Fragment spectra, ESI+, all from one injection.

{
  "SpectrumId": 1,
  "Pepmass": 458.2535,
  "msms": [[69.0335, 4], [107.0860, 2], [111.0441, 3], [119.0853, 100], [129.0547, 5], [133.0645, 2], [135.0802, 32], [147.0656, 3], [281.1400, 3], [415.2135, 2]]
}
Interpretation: Ranked ion formulas (unconfirmed): C26H36NO6+ (score 0.86, explains 77%). Assuming C26H36NO6+: fragment formulas: 135.0802 C9H11O+, 129.0547 C6H9O3+, 119.0853 C9H11+. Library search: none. Retention time: 0.9 min. Collision energy 30.

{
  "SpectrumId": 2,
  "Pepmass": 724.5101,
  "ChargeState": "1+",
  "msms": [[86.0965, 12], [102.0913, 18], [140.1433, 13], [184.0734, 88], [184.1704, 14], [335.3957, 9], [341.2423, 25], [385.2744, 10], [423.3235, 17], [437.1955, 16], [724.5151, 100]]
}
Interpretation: Low-mass fragments fit 140.1433 C9H18N+, 102.0913 C5H12NO+, 86.0965 C5H12N+. No formula scored well. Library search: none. Retention time: 0.9 min. Collision energy 30.

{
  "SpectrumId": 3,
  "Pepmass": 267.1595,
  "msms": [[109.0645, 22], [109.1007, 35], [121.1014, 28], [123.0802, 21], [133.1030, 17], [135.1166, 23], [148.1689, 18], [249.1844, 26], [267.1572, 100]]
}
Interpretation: Ion formula C15H23O4+; adduct and structure open. This scan alone may not settle the call. Confidence 0.96. The spectrum may be mixed. Retention time: 0.9 min. Collision energy 30.
Fragment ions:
- 267.1572: precursor
- 135.1166: C10H15+
- 123.0802: C8H11O+
- 121.1014: C9H13+
- 109.1007: C8H13+
- 109.0645: C7H9O+

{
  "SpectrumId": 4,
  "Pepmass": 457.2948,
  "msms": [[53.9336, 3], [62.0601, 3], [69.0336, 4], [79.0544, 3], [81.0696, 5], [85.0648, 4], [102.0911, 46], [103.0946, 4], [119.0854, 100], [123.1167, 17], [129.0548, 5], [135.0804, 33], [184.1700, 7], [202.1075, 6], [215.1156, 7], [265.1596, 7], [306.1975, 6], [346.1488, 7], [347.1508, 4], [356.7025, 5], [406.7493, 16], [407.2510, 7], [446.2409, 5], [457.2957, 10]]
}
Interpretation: Tentative composition C28H41O5+. This spectrum alone may not be enough to confirm it. Confidence 0.71. The spectrum may be mixed. Retention time: 0.9 min. Collision energy 30.
Fragment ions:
- 457.2957: precursor
- 135.0804: C9H11O+
- 129.0548: C6H9O3+
- 123.1167: C9H15+
- 119.0854: C9H11+
- 81.0696: C6H9+
- 69.0336: C4H5O+

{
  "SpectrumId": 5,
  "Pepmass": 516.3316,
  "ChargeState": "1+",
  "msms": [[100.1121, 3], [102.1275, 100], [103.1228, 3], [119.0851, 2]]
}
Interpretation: Low-mass fragments fit 102.1275 C6H16N+. Ranked ion formulas (unconfirmed): C30H46NO6+ (score 0.82, explains 72%). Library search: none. Retention time: 0.9 min. Collision energy 30.

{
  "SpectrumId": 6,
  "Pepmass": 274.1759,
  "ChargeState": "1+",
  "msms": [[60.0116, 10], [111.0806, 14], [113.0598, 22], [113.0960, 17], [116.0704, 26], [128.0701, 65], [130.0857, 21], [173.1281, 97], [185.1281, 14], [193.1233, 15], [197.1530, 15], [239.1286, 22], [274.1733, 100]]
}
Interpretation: Low-mass fragments fit 173.1281 C8H17N2O2+, 130.0857 C6H12NO2+, 128.0701 C6H10NO2+, 116.0704 C5H10NO2+, 113.0960 C7H13O+, 113.0598 C6H9O2+, 111.0806 C7H11O+. No formula scored well. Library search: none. The spectrum may be mixed. Retention time: 0.9 min. Collision energy 30.

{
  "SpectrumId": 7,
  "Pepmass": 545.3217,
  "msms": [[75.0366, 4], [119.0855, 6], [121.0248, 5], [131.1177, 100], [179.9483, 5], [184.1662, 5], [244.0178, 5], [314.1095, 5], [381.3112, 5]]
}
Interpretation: Low-mass fragments fit 131.1177 C6H15N2O+, 119.0855 C9H11+. Ranked ion formulas (unconfirmed): C30H45N2O7+ (score 0.26, explains 60%). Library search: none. Retention time: 0.9 min. Collision energy 30.

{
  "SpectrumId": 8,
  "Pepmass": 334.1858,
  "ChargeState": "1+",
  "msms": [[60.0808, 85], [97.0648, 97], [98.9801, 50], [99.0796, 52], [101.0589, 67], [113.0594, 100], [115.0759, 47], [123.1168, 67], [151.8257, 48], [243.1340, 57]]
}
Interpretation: Tentative composition C15H28NO7+. Confidence 0.51. The spectrum may be mixed. Retention time: 0.9 min. Collision energy 30.
Fragment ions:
- 123.1168: C9H15+
- 115.0759: C6H11O2+
- 113.0594: C6H9O2+
- 101.0589: C5H9O2+
- 99.0796: C6H11O+
- 97.0648: C6H9O+
- 60.0808: C3H10N+

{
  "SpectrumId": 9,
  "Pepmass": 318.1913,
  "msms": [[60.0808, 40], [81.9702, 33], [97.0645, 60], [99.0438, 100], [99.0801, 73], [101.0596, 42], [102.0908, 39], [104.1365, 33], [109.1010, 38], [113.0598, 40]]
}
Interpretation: Ion formula C15H28NO6+; adduct and structure open. This scan alone may not settle the call. Confidence 0.97. The spectrum may be mixed. Retention time: 0.9 min. Collision energy 30.
Fragment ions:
- 113.0598: C6H9O2+
- 109.1010: C8H13+
- 101.0596: C5H9O2+
- 99.0801: C6H11O+
- 99.0438: C5H7O2+
- 97.0645: C6H9O+

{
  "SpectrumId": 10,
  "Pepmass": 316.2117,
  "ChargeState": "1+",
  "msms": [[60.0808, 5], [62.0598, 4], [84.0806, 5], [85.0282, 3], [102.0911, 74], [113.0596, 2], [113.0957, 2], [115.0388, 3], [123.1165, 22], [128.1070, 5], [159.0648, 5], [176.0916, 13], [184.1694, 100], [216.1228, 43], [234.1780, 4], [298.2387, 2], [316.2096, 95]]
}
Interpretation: Tentatively COC(=O)CCC(=O)OCCN1C(C)(C)CC(O)CC1(C)C or a related isomer (C16H29NO5, [M+H]+). Confidence 0.52. Retention time: 0.9 min. Collision energy 30.
Possible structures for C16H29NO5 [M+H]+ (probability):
- COC(=O)CCC(=O)OCCN1C(C)(C)CC(O)CC1(C)C, p=33%
- C=C(CC(=O)OC)OOCCN1C(C)(C)CC(O)CC1(C)C, p=13%
- CC1(C)CC(O)CC(C)(C)N1CCOC(=O)CCCC(=O)O (in silico), p=4%
- other, p=50%
Fragment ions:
- 316.2096: precursor
- 216.1228: C10H18NO4+
- 184.1694: C11H22NO+
- 176.0916: C7H14NO4+
- 159.0648: C7H11O4+
- 128.1070: C7H14NO+
- 123.1165: C9H15+
- 102.0911: C5H12NO+
- 84.0806: C5H10N+
- 60.0808: C3H10N+

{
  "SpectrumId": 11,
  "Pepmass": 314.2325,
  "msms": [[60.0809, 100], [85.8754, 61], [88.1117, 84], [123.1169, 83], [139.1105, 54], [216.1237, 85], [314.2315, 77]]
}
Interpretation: Tentative composition C17H32NO4+. This scan alone may not settle the call. Confidence 0.88. The spectrum may be mixed. Retention time: 0.9 min. Collision energy 30.
Fragment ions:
- 314.2315: precursor
- 123.1169: C9H15+
- 88.1117: C5H14N+
- 60.0809: C3H10N+

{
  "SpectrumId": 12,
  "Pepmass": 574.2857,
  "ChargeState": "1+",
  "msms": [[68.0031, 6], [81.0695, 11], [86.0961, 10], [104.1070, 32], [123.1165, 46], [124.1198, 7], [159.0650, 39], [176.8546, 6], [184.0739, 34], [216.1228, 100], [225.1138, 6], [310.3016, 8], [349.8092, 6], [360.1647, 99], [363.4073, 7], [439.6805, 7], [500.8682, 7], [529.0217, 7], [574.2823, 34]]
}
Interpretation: Low-mass fragments fit 159.0650 C7H11O4+, 123.1165 C9H15+, 104.1070 C5H14NO+, 86.0961 C5H12N+, 81.0695 C6H9+. Often a marker: 104.1070 (choline); isomers are possible. No formula scored well. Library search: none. Retention time: 0.9 min. Collision energy 30.

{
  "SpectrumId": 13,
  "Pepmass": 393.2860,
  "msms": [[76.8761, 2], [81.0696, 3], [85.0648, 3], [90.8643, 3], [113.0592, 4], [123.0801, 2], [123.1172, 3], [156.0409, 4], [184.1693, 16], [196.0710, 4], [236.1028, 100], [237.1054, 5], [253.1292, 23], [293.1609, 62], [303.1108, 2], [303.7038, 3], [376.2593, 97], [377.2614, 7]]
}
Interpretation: Tentative composition C21H37N4O3+. Confidence 0.55. The spectrum may be mixed. Retention time: 0.9 min. Collision energy 30.
Fragment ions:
- 376.2593: C21H34N3O3+ (loss of NH3)
- 293.1609: C14H21N4O3+
- 253.1292: C11H17N4O3+
- 236.1028: C11H14N3O3+
- 184.1693: C11H22NO+
- 113.0592: C6H9O2+

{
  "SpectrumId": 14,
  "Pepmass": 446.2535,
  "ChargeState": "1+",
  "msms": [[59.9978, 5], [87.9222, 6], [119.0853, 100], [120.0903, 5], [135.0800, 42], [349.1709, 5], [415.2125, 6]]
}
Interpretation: Ion C25H36NO6+, likely [M+NH4]+ of C25H32O6; structure open. Confidence 0.87. Retention time: 0.9 min. Collision energy 30.
Possible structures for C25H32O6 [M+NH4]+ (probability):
- Cc1ccc(C2OC(C(O)CO)C3OC(c4ccc(C)c(C)c4)OC(C)C3O2)cc1C, p=13%
- Cc1ccc(C2OC3COC(c4ccc(C(C)C)cc4)OC3C(C(O)CO)O2)cc1C, p=9%
- Cc1ccc(C2OCC3OC(c4ccc(C(C)C)cc4)OC(C(O)CO)C3O2)cc1C, p=5%
- other, p=73%
Fragment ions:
- 135.0800: C9H11O+
- 119.0853: C9H11+

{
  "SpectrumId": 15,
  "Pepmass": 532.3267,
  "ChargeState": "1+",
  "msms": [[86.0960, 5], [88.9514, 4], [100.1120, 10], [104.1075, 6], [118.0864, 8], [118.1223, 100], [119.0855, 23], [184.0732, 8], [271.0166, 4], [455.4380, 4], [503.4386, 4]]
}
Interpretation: Tentative composition C30H46NO7+. This ion alone may not settle the call. Confidence 0.71. Retention time: 0.9 min. Collision energy 30.
Fragment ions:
- 119.0855: C9H11+
- 118.1223: C6H16NO+
- 118.0864: C5H12NO2+
- 104.1075: C5H14NO+
- 100.1120: C6H14N+
- 86.0960: C5H12N+

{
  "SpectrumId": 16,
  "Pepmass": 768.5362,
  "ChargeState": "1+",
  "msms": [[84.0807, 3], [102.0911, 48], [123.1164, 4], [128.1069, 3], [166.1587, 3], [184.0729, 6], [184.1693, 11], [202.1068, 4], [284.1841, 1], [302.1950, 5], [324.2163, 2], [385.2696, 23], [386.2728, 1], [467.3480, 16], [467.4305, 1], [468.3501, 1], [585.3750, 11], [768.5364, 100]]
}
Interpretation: Low-mass fragments fit 166.1587 C11H20N+, 128.1069 C7H14NO+, 123.1164 C9H15+, 102.0911 C5H12NO+, 84.0807 C5H10N+. No formula scored well. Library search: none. Retention time: 0.9 min. Collision energy 30.

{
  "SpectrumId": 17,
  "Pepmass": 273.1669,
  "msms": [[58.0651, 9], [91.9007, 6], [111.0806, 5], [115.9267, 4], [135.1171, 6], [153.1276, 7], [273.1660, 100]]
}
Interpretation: Tentative composition C12H26NaO5+. This ion alone may not settle the call. Retention time: 0.9 min. Collision energy 30.

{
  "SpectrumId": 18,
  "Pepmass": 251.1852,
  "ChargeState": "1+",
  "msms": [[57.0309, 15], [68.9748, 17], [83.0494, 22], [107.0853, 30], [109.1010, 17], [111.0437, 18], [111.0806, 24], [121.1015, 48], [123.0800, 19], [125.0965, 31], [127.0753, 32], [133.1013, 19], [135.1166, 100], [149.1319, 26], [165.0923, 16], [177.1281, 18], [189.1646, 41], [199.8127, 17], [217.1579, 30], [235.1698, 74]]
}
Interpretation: Tentative composition C12H27O5+. Confidence 0.80. Retention time: 0.9 min. Collision energy 30.
Fragment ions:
- 149.1319: C11H17+
- 135.1166: C10H15+
- 133.1013: C10H13+
- 127.0753: C7H11O2+
- 125.0965: C8H13O+
- 123.0800: C8H11O+
- 121.1015: C9H13+
- 111.0806: C7H11O+
- 111.0437: C6H7O2+
- 109.1010: C8H13+
- 107.0853: C8H11+
- 83.0494: C5H7O+

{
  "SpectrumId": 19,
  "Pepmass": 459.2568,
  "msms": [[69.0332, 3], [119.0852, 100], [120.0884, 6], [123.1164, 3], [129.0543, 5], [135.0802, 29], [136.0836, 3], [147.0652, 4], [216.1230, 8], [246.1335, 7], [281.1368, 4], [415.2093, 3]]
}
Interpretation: Low-mass fragments fit 135.0802 C9H11O+, 119.0852 C9H11+. No formula scored well. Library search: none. Retention time: 0.9 min. Collision energy 30.

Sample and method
Organism: Caenorhabditis elegans
Mass spectrometer: Thermo Orbitrap ID-X Tribrid
Method: positive mode lipidomics, C18
Material: whole worms (day 1 adults)
Time: day 1 adult
Genotype: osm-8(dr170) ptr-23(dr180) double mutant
Medium: NGM plates with OP50, 51 mM NaCl
Sample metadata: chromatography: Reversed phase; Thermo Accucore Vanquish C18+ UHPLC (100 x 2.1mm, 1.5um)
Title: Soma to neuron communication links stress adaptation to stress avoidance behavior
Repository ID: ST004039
